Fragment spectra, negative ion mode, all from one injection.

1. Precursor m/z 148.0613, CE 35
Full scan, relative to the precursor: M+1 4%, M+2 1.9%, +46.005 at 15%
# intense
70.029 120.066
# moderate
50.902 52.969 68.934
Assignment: Ion formula probably C5H10NO4-. Eluted at 2.8 min.
Annotated peaks: 120.066: C4H10NO3- (CO lost); 70.029: C3H4NO- (C2H6O3 lost)

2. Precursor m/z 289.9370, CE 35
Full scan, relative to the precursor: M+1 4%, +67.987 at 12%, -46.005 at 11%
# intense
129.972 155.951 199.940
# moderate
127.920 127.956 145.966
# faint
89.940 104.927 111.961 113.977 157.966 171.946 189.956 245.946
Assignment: Reads as inorganic or metal-containing ion. Eluted at 2.8 min.

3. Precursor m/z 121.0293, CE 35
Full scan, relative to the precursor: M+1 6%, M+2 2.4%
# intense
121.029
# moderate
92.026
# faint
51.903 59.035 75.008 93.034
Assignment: Tentatively 4-hydroxybenzaldehyde, O=Cc1ccc(O)cc1 or a related isomer (C7H6O2, [M-H]-). Likely class: Organooxygen compounds. Eluted at 2.8 min.
Annotated peaks: 121.029: C7H5O2- (precursor); 93.034: C6H5O- (CO lost); 92.026: C6H4O-•
Chance of each structure for C7H6O2 [M-H]-: 4-hydroxybenzaldehyde, O=Cc1ccc(O)cc1 (0.49); 3-Hydroxybenzaldehyde, O=Cc1cccc(O)c1 (0.18); 3-(hydroxymethylidene)cyclopenta-1,4-diene-1-carbaldehyde, O=CC1=CC(=CO)C=C1 (0.04); not listed (0.29)

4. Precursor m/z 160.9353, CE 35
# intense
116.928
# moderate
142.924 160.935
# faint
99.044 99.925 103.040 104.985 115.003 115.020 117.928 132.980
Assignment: Reads as inorganic or metal-containing ion. Eluted at 2.9 min.

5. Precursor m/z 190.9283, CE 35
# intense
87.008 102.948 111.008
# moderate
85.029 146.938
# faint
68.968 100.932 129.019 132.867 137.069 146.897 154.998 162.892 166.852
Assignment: Reads as inorganic or metal-containing ion. The spectrum may be mixed. Eluted at 2.8 min.

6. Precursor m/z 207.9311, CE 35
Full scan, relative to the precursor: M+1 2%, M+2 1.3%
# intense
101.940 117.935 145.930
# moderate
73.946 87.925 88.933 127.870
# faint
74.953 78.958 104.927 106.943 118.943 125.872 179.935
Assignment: Reads as inorganic or metal-containing ion. Eluted at 2.8 min.

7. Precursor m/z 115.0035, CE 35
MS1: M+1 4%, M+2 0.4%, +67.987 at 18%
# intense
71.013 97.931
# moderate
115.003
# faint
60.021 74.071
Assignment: Ion formula C4H3O4-; adduct and structure open. This scan alone may not settle the call. Eluted at 2.9 min.

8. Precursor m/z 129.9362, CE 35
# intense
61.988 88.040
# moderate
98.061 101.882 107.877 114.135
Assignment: Unassigned. The spectrum may be mixed. Eluted at 2.8 min.

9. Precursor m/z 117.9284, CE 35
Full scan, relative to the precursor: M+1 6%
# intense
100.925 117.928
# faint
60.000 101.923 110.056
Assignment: Reads as inorganic or metal-containing ion. Eluted at 2.9 min.

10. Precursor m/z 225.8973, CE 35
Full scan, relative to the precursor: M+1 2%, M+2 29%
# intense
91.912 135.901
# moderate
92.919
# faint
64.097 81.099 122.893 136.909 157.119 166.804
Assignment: Reads as inorganic or metal-containing ion. Eluted at 2.8 min.

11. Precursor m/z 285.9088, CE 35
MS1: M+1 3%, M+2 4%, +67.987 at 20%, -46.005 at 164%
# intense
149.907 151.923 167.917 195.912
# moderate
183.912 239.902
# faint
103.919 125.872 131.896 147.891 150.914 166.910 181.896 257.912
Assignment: Reads as inorganic or metal-containing ion. Eluted at 2.8 min.

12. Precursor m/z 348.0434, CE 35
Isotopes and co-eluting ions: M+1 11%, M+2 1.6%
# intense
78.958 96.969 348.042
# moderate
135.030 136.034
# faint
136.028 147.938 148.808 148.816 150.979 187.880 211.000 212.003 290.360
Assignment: [M-H]- of C10H13N4O8P, probably Inosine-5'-monophosphate, O=c1nc[nH]c2c1ncn2C1OC(COP(=O)(O)O)C(O)C1O. Likely class: Purine nucleotides. The selected precursor is its M+1 isotope peak. Eluted at 2.8 min.

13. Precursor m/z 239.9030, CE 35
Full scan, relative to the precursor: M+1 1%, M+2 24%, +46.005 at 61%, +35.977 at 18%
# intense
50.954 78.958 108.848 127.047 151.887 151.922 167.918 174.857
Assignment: Reads as inorganic or metal-containing ion. Eluted at 2.8 min.

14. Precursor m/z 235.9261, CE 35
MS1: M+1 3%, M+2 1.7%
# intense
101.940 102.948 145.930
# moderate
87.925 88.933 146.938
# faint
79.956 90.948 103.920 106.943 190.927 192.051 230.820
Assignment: Reads as inorganic or metal-containing ion. Eluted at 2.8 min.

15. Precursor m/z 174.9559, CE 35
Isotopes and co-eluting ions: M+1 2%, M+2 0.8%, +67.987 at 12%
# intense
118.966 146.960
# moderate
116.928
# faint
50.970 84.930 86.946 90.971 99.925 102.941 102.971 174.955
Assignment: Reads as calcium adduct ion (CaC3H3O6-). Eluted at 2.8 min.

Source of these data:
Species: Homo sapiens
Instrument: Thermo Fusion Tribrid Orbitrap
Clinical group: ulcerative colitis
Material: colon biopsy
Treatment: before FMT-AID
Sample metadata: factor: Pre-FMT; sample source: Biopsy; chromatography: Reversed phase; ACQUITY UPLC CSH C18 (100 x 1 mm, 1.7 um)
Study: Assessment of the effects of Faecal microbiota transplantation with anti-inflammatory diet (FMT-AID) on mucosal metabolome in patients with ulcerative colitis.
